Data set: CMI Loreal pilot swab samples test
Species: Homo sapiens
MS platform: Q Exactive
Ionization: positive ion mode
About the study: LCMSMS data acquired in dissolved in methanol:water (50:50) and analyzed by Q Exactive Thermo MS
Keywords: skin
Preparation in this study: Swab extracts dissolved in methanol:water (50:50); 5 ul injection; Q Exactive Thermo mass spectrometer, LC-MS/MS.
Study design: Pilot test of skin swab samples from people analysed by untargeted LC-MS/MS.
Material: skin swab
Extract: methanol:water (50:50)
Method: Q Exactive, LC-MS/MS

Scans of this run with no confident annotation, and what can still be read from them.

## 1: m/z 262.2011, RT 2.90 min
55.055 16 C4H7+
67.055 11 C5H7+
83.086 22 C6H11+
97.101 83 C7H13+
107.086 22 C8H11+
125.096 100 C8H13O+
171.102 37
189.112 70 C9H17O4+ (C4H11N lost)
227.128 94
245.138 54
Interpretation: Tentative composition C13H28NO4+. Confidence 0.55.

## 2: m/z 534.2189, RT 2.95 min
57.034 36 C3H5O+
85.029 7 C4H5O2+
103.039 6 C4H7O3+
127.039 11 C6H7O3+
211.097 100 C11H15O4+
212.100 14
Interpretation: C23H36NO13+; most likely C23H32O13 as [M+NH4]+. No structure assigned. Confidence 0.89.

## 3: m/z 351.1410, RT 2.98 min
59.050 10 C3H7O+
99.044 14 C5H7O2+
109.065 9 C7H9O+
183.102 7 C10H15O3+
232.070 100 C11H13NaO4+•
233.073 13
234.086 26 C11H15NaO4+•
305.099 27 C14H18NaO6+ (C2H6O lost)
307.115 9 C14H20NaO6+ (C2H4O lost)
351.142 36 C16H24NaO7+ (precursor)
Interpretation: Tentative composition C16H24NaO7+. This ion alone may not settle the call. Confidence 0.85.

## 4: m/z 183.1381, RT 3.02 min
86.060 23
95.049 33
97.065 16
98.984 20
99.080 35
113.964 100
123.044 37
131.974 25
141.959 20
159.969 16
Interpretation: C11H19O2+; most likely C11H18O2 as [M+H]+. No structure assigned. Some main peaks are unassigned, so the spectrum may be mixed.

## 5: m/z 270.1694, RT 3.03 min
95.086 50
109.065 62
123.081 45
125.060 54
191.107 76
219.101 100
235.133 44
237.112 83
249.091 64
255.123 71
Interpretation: Losses from the precursor: H2O + NH3 to 235.133. Ranked ion formulas (unconfirmed): C14H24NO4+ (score 0.61, explains 70%). If C14H24NO4+: fragments: 235.133 C14H19O3+, 191.107 C12H15O2+, 125.060 C7H9O2+, 123.081 C8H11O+, 109.065 C7H9O+, 95.086 C7H11+.

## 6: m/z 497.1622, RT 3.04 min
107.049 100 C7H7O+
108.053 9
133.065 16 C9H9O+
147.080 9 C10H11O+
181.050 26 C9H9O4+
187.112 31 C13H15O+
208.073 11 C11H12O4+•
281.154 17 C19H21O2+
304.091 11
497.161 33 C21H30NaO12+ (precursor)
Interpretation: C21H30NaO12+; most likely C21H30O12 as [M+Na]+. No structure assigned. This ion alone may not settle the call. Confidence 0.70.

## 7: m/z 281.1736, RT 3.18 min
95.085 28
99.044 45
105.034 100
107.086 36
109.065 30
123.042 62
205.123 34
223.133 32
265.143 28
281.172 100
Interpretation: Small ions: 109.065 C7H9O+, 107.086 C8H11+, 99.044 C5H7O2+, 95.085 C7H11+.

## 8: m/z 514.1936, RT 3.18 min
151.039 100 C8H7O3+
152.042 9
153.055 6 C8H9O3+
169.050 18 C8H9O4+
185.081 23 C9H13O4+
295.081 6 C14H15O7+
Interpretation: [M+NH4]+ of C23H28O12; a weak lead is COc1cc(C(=O)OCC2OC(Oc3cc(OC)c(OC)c(OC)c3)C(O)C(O)C2O)ccc1O or something close to it. Confidence 0.53.
Structure candidates for C23H28O12 [M+NH4]+, most likely first: COc1cc(C(=O)OCC2OC(Oc3cc(OC)c(OC)c(OC)c3)C(O)C(O)C2O)ccc1O: 30%; none of these: 70%
